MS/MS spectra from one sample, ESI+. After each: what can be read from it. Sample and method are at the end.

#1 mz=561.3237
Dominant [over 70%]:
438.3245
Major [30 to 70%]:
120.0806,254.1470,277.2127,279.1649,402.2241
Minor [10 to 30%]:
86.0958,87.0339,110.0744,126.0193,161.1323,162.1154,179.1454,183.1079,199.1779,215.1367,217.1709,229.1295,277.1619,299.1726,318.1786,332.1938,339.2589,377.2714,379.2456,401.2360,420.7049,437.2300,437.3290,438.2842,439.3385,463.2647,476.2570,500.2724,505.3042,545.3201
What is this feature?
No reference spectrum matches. Formula: undetermined. Fragments with one fitting formula: 161.1323 C12H17+, 120.0806 C8H10N+, 86.0958 C5H12N+. Commonly read as 120.0806 (phenylalanine immonium), 86.0958 (leucine or isoleucine immonium), though other structures fit. tR 305 s.

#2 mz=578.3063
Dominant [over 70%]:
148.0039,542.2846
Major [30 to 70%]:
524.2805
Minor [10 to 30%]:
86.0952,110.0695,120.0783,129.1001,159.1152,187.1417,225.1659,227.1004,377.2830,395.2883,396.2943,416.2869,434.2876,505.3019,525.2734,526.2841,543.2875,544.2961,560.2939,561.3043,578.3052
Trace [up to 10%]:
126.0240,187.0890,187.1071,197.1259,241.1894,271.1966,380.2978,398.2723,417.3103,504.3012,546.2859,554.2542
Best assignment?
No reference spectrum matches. Formula: undetermined. Precursor loses H2O to 560.2939, 2 H2O to 542.2846. Fragments with one fitting formula: 86.0952 C5H12N+. Commonly read as 86.0952 (leucine or isoleucine immonium), though other structures fit. tR 289 s.

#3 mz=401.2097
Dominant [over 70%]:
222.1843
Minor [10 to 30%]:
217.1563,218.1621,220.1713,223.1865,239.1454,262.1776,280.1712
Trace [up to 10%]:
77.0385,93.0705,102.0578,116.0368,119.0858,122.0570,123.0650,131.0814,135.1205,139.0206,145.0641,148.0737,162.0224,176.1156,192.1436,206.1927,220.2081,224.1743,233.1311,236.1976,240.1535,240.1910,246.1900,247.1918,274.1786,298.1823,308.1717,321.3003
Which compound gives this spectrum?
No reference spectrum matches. Formula: undetermined. Fragments with one fitting formula: 119.0858 C9H11+, 77.0385 C6H5+. tR 325 s.

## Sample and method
Sample origin: Mus musculus
Mass spectrometer: maXis
This injection: material: jejunum; background: antibiotic treated (ampicillin, vancomycin, neomycin, metronidazole); treatment: vehicle gavage; health: healthy; method: C18 reverse phase, ESI positive, maXis Impact HD; extract: methanol-water (7:3)
Study: Antibiotic Mice All Tissue
Tags: Antibiotics, Bile Acids, Mice tissue
MassIVE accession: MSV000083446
